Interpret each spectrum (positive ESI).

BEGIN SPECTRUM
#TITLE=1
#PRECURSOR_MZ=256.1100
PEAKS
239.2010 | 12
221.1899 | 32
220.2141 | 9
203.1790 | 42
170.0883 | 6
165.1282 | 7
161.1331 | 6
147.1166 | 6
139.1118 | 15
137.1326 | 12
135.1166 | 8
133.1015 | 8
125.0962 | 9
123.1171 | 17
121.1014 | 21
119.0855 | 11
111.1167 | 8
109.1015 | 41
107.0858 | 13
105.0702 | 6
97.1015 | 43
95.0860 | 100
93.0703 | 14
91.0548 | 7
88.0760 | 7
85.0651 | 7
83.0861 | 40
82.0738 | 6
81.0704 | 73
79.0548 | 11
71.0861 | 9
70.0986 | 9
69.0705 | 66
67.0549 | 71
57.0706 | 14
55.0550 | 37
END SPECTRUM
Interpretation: Tentative composition C13H19ClNO2+. This scan alone may not settle the call. tR 8.4 min.
Peak formulas, by exact mass: 55.0550 = C4H7+; 57.0706 = C4H9+; 67.0549 = C5H7+; 69.0705 = C5H9+; 71.0861 = C5H11+; 79.0548 = C6H7+; 81.0704 = C6H9+; 83.0861 = C6H11+; 85.0651 = C5H9O+; 88.0760 = C4H10NO+; 91.0548 = C7H7+; 93.0703 = C7H9+; 95.0860 = C7H11+; 97.1015 = C7H13+; 105.0702 = C8H9+; 107.0858 = C8H11+; 109.1015 = C8H13+; 111.1167 = C8H15+; 119.0855 = C9H11+; 121.1014 = C9H13+; 123.1171 = C9H15+; 125.0962 = C8H13O+; 133.1015 = C10H13+; 135.1166 = C10H15+; 137.1326 = C10H17+; 139.1118 = C9H15O+; 147.1166 = C11H15+; 161.1331 = C12H17+; 165.1282 = C11H17O+

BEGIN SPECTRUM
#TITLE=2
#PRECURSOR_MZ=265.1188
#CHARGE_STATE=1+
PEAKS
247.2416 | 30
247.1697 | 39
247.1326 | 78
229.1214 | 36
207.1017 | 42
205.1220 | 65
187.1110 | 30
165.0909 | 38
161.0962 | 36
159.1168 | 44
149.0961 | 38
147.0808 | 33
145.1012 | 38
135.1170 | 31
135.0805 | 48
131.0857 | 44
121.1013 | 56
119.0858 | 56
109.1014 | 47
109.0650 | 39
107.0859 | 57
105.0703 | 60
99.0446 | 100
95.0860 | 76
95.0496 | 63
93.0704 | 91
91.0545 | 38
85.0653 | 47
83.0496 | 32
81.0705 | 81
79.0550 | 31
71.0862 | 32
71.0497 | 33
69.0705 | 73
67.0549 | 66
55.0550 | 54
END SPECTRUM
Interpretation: Tentative composition C13H17N2O4+. This scan alone may not settle the call. tR 8.4 min.
Chance of each structure for C13H16N2O4 [M+H]+: Phenylacetylglutamine, NC(=O)CCC(NC(=O)Cc1ccccc1)C(=O)O (17%); something else (83%)
Peak formulas, by exact mass: 55.0550 = C4H7+; 67.0549 = C5H7+; 69.0705 = C5H9+; 71.0497 = C4H7O+; 71.0862 = C5H11+; 79.0550 = C6H7+; 81.0705 = C6H9+; 83.0496 = C5H7O+; 85.0653 = C5H9O+; 91.0545 = C7H7+; 93.0704 = C7H9+; 95.0496 = C6H7O+; 95.0860 = C7H11+; 99.0446 = C5H7O2+; 105.0703 = C8H9+; 107.0859 = C8H11+; 109.0650 = C7H9O+; 109.1014 = C8H13+; 119.0858 = C9H11+; 121.1013 = C9H13+; 131.0857 = C10H11+; 135.0805 = C9H11O+; 135.1170 = C10H15+; 145.1012 = C11H13+; 147.0808 = C10H11O+; 149.0961 = C10H13O+; 159.1168 = C12H15+; 161.0962 = C11H13O+; 165.0909 = C10H13O2+; 207.1017 = C12H15O3+

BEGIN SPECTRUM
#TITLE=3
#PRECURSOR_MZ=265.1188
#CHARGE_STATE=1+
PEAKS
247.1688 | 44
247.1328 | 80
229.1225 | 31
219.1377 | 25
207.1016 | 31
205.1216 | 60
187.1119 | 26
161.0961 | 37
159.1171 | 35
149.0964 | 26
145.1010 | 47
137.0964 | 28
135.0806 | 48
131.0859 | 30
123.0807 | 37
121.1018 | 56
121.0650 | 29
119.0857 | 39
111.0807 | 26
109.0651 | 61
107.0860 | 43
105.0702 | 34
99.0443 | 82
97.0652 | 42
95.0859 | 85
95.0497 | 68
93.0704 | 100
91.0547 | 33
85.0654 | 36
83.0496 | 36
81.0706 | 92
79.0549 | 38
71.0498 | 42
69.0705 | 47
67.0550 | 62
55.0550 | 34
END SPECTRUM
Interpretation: Likely Phenylacetylglutamine, NC(=O)CCC(NC(=O)Cc1ccccc1)C(=O)O (C13H16N2O4, [M+H]+). Class: Carboxylic acids and derivatives. This scan alone may not settle the call. tR 8.3 min.
Chance of each structure for C13H16N2O4 [M+H]+: Phenylacetylglutamine, NC(=O)CCC(NC(=O)Cc1ccccc1)C(=O)O (75%); something else (25%)
Peak formulas, by exact mass: 55.0550 = C4H7+; 67.0550 = C5H7+; 69.0705 = C5H9+; 71.0498 = C4H7O+; 79.0549 = C6H7+ (piece *c1ccccc1); 81.0706 = C6H9+; 83.0496 = C5H7O+; 85.0654 = C5H9O+; 91.0547 = C7H7+ benzyl/tropylium; 93.0704 = C7H9+ (piece *Cc1ccccc1); 95.0497 = C6H7O+; 95.0859 = C7H11+; 97.0652 = C6H9O+; 99.0443 = C5H7O2+; 105.0702 = C8H9+; 107.0860 = C8H11+; 109.0651 = C7H9O+; 111.0807 = C7H11O+; 119.0857 = C9H11+; 121.0650 = C8H9O+ (piece *C(=O)Cc1ccccc1); 121.1018 = C9H13+; 123.0807 = C8H11O+; 131.0859 = C10H11+; 135.0806 = C9H11O+; 137.0964 = C9H13O+; 145.1010 = C11H13+; 149.0964 = C10H13O+; 159.1171 = C12H15+; 161.0961 = C11H13O+; 207.1016 = C12H15O3+

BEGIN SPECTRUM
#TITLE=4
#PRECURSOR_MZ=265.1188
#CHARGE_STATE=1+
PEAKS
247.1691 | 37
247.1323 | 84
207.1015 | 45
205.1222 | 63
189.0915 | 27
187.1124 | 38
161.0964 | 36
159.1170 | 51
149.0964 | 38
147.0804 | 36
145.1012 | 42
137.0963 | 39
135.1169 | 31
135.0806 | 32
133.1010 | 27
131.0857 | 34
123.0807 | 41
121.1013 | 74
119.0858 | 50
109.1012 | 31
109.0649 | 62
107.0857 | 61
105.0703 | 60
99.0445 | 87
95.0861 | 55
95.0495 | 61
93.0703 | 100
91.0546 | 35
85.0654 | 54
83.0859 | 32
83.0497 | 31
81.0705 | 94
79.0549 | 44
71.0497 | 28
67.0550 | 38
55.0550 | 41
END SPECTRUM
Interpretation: Likely Phenylacetylglutamine, NC(=O)CCC(NC(=O)Cc1ccccc1)C(=O)O (C13H16N2O4, [M+H]+). Class: Carboxylic acids and derivatives. This scan alone may not settle the call. tR 8.3 min.
Chance of each structure for C13H16N2O4 [M+H]+: Phenylacetylglutamine, NC(=O)CCC(NC(=O)Cc1ccccc1)C(=O)O (75%); something else (25%)
Peak formulas, by exact mass: 55.0550 = C4H7+; 67.0550 = C5H7+; 71.0497 = C4H7O+; 79.0549 = C6H7+ (piece *c1ccccc1); 81.0705 = C6H9+; 83.0497 = C5H7O+; 83.0859 = C6H11+; 85.0654 = C5H9O+; 91.0546 = C7H7+ benzyl/tropylium; 93.0703 = C7H9+ (piece *Cc1ccccc1); 95.0495 = C6H7O+; 95.0861 = C7H11+; 99.0445 = C5H7O2+; 105.0703 = C8H9+; 107.0857 = C8H11+; 109.0649 = C7H9O+; 109.1012 = C8H13+; 119.0858 = C9H11+; 121.1013 = C9H13+; 123.0807 = C8H11O+; 131.0857 = C10H11+; 133.1010 = C10H13+; 135.0806 = C9H11O+; 135.1169 = C10H15+; 137.0963 = C9H13O+; 145.1012 = C11H13+; 147.0804 = C10H11O+; 149.0964 = C10H13O+; 159.1170 = C12H15+; 161.0964 = C11H13O+; 189.0915 = C12H13O2+; 207.1015 = C12H15O3+

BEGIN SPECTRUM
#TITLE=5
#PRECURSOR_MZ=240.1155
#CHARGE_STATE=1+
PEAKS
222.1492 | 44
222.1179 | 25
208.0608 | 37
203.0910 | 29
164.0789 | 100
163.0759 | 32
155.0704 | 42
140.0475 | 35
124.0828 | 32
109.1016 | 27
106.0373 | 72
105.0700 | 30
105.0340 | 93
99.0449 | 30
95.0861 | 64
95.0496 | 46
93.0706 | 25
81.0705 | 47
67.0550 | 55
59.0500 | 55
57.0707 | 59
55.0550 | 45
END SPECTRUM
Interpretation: Tentative composition C13H19ClNO+. This scan alone may not settle the call. tR 8.3 min.
Peak formulas, by exact mass: 55.0550 = C4H7+; 57.0707 = C4H9+; 59.0500 = C3H7O+; 67.0550 = C5H7+; 81.0705 = C6H9+; 93.0706 = C7H9+; 95.0496 = C6H7O+; 95.0861 = C7H11+; 105.0340 = C7H5O+; 105.0700 = C8H9+; 109.1016 = C8H13+

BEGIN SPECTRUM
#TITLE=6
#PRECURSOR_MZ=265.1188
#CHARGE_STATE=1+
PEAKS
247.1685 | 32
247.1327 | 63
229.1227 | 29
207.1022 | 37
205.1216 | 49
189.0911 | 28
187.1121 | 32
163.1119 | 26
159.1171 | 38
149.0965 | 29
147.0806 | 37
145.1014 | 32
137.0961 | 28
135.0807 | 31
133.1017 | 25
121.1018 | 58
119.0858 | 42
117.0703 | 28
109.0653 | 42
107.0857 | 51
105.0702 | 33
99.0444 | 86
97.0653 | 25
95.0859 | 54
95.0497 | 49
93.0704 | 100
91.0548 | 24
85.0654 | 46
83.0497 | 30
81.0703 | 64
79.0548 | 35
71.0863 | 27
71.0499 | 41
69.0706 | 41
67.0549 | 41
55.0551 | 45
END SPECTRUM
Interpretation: Likely Phenylacetylglutamine, NC(=O)CCC(NC(=O)Cc1ccccc1)C(=O)O (C13H16N2O4, [M+H]+). Class: Carboxylic acids and derivatives. This scan alone may not settle the call. tR 8.3 min.
Chance of each structure for C13H16N2O4 [M+H]+: Phenylacetylglutamine, NC(=O)CCC(NC(=O)Cc1ccccc1)C(=O)O (75%); something else (25%)
Peak formulas, by exact mass: 55.0551 = C4H7+; 67.0549 = C5H7+; 69.0706 = C5H9+; 71.0499 = C4H7O+; 71.0863 = C5H11+; 79.0548 = C6H7+ (piece *c1ccccc1); 81.0703 = C6H9+; 83.0497 = C5H7O+; 85.0654 = C5H9O+; 91.0548 = C7H7+ benzyl/tropylium; 93.0704 = C7H9+ (piece *Cc1ccccc1); 95.0497 = C6H7O+; 95.0859 = C7H11+; 97.0653 = C6H9O+; 99.0444 = C5H7O2+; 105.0702 = C8H9+; 107.0857 = C8H11+; 109.0653 = C7H9O+; 117.0703 = C9H9+; 119.0858 = C9H11+; 121.1018 = C9H13+; 133.1017 = C10H13+; 135.0807 = C9H11O+; 137.0961 = C9H13O+; 145.1014 = C11H13+; 147.0806 = C10H11O+; 149.0965 = C10H13O+; 159.1171 = C12H15+; 163.1119 = C11H15O+; 189.0911 = C12H13O2+; 207.1022 = C12H15O3+

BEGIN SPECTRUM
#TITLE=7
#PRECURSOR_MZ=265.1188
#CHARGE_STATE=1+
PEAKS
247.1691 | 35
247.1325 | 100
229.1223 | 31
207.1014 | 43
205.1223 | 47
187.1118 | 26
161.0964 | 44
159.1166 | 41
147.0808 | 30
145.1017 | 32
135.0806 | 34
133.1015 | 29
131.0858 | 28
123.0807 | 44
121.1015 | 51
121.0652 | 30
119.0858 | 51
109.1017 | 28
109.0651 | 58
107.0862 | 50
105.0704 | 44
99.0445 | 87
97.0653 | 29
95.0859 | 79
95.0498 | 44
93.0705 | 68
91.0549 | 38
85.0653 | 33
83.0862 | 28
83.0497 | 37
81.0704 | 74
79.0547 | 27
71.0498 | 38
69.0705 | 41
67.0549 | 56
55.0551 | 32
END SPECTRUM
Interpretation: Composition C13H17N2O4+; not identified further. Class: Carboxylic acids and derivatives. This scan alone may not settle the call. tR 8.3 min.
Peak formulas, by exact mass: 55.0551 = C4H7+; 67.0549 = C5H7+; 69.0705 = C5H9+; 71.0498 = C4H7O+; 79.0547 = C6H7+; 81.0704 = C6H9+; 83.0497 = C5H7O+; 83.0862 = C6H11+; 85.0653 = C5H9O+; 91.0549 = C7H7+; 93.0705 = C7H9+; 95.0498 = C6H7O+; 95.0859 = C7H11+; 97.0653 = C6H9O+; 99.0445 = C5H7O2+; 105.0704 = C8H9+; 107.0862 = C8H11+; 109.0651 = C7H9O+; 109.1017 = C8H13+; 119.0858 = C9H11+; 121.0652 = C8H9O+; 121.1015 = C9H13+; 123.0807 = C8H11O+; 131.0858 = C10H11+; 133.1015 = C10H13+; 135.0806 = C9H11O+; 145.1017 = C11H13+; 147.0808 = C10H11O+; 159.1166 = C12H15+; 161.0964 = C11H13O+; 207.1014 = C12H15O3+

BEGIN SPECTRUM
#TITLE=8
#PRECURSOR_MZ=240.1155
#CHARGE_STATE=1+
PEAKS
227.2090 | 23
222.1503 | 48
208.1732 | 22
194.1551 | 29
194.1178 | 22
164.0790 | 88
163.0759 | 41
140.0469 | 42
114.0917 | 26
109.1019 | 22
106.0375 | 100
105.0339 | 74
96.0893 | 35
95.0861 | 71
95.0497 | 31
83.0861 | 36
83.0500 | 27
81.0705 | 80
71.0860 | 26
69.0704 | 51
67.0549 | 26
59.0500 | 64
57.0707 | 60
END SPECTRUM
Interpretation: Tentative composition C13H19ClNO+. This scan alone may not settle the call. tR 8.3 min.
Peak formulas, by exact mass: 57.0707 = C4H9+; 59.0500 = C3H7O+; 67.0549 = C5H7+; 69.0704 = C5H9+; 71.0860 = C5H11+; 81.0705 = C6H9+; 83.0500 = C5H7O+; 83.0861 = C6H11+; 95.0497 = C6H7O+; 95.0861 = C7H11+; 105.0339 = C7H5O+; 109.1019 = C8H13+; 114.0917 = C6H12NO+

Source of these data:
Source given for the study: chemicals
Instrument: Q Exactive Plus
Preparation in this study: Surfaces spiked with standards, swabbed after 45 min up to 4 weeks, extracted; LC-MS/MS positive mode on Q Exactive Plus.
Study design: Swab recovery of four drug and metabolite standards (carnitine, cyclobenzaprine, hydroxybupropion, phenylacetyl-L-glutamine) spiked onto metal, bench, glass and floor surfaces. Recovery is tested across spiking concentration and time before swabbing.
Setting: Metal surface
Material: cyclobenzaprine
Time: 45 min
Dose: 0.0005 uM
Data set: Swabbing Project Massive Documents data
Repository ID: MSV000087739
